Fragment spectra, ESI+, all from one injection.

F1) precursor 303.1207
81.0701:7[C6H9+] 83.0494:3[C5H7O+] 83.0859:6[C6H11+] 85.0651:10[C5H9O+] 93.0701:4[C7H9+] 95.0857:13[C7H11+] 97.1014:3[C7H13+] 101.0599:2[C5H9O2+] 105.0701:3[C8H9+] 107.0858:4[C8H11+] 109.0650:2[C7H9O+] 109.1013:7[C8H13+] 111.0442:5[C6H7O2+] 113.0598:4[C6H9O2+] 115.0754:4[C6H11O2+] 117.0549:9[C5H9O3+] 119.0858:7[C9H11+] 121.1013:6[C9H13+] 123.0807:2[C8H11O+] 123.1169:3[C9H15+] 129.0548:3[C6H9O3+] 133.1011:4[C10H13+] 139.0755:2[C8H11O2+] 139.1119:5[C9H15O+] 143.0706:3[C7H11O3+] 147.1168:3[C11H15+] 161.0811:3[C7H13O4+] 161.1328:5[C12H17+] 183.1384:13[C11H19O2+] 184.1416:30 221.1539:2 225.1274:2 243.1373:4 285.1503:3 285.1858:9 303.1211:100[C15H20NaO5+ precursor]
Ion formula probably C15H20NaO5+. A better scan would help confirm this. (p = 0.78). Observed at 581 s.

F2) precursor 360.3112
81.0700:2[C6H9+] 83.0858:2[C6H11+] 85.1014:7[C6H13+] 89.0599:22 93.0697:1[C7H9+] 95.0855:2[C7H11+] 97.0647:1[C6H9O+] 97.1012:1[C7H13+] 99.0437:1[C5H7O2+] 101.0599:2[C5H9O2+] 105.0701:1[C8H9+] 107.0858:2[C8H11+] 109.1014:2[C8H13+] 111.0802:1[C7H11O+] 118.0864:15[C5H12NO2+] 121.1006:1[C9H13+] 123.0803:1[C8H11O+] 123.1167:2[C9H15+] 125.0593:1[C7H9O2+] 125.0958:1[C8H13O+] 133.1009:1[C10H13+] 139.0758:2[C8H11O2+] 143.1067:1[C8H15O2+] 151.0757:2[C9H11O2+] 151.1120:3[C10H15O+] 153.0909:2[C9H13O2+] 157.0858:1[C8H13O3+] 169.0862:3[C9H13O3+] 170.1536:1[C10H20NO+] 175.1329:1[C9H19O3+] 183.1018:2[C10H15O3+] 198.1494:2[C11H20NO2+] 243.2322:2[C15H31O2+] 325.1795:1 342.3156:1 360.3114:100[C20H42NO4+ precursor]
Ion formula probably C20H42NO4+. A better scan would help confirm this. (p = 0.69). Observed at 579 s.

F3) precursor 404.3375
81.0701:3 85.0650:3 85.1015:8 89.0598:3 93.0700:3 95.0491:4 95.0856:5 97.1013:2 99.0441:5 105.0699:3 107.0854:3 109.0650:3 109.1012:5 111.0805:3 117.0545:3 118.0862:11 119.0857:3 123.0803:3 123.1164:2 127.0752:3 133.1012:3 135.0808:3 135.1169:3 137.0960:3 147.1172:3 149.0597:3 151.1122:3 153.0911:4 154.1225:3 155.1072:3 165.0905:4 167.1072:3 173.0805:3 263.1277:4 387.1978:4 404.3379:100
Tentative formulas, best first: C22H46NO5+ 0.79. Under C22H46NO5+: peaks explained: 173.0805 C8H13O4+, 167.1072 C10H15O2+, 165.0905 C10H13O2+, 155.1072 C9H15O2+, 154.1225 C9H16NO+, 153.0911 C9H13O2+, 151.1122 C10H15O+, 149.0597 C9H9O2+, 147.1172 C11H15+, 137.0960 C9H13O+, 135.1169 C10H15+, 135.0808 C9H11O+, 133.1012 C10H13+, 127.0752 C7H11O2+, 123.1164 C9H15+, 123.0803 C8H11O+, 119.0857 C9H11+, 117.0545 C5H9O3+, 111.0805 C7H11O+, 109.1012 C8H13+, 109.0650 C7H9O+, 107.0854 C8H11+, 105.0699 C8H9+, 99.0441 C5H7O2+, 97.1013 C7H13+, 95.0856 C7H11+, 95.0491 C6H7O+, 93.0700 C7H9+, 85.1015 C6H13+, 85.0650 C5H9O+, 81.0701 C6H9+. Observed at 583 s.

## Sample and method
Source given for the study: environmental samples
Acquired on: Q Exactive
Run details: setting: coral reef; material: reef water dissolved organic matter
Data set: Moorea2021 Diel PearlJam Recharge
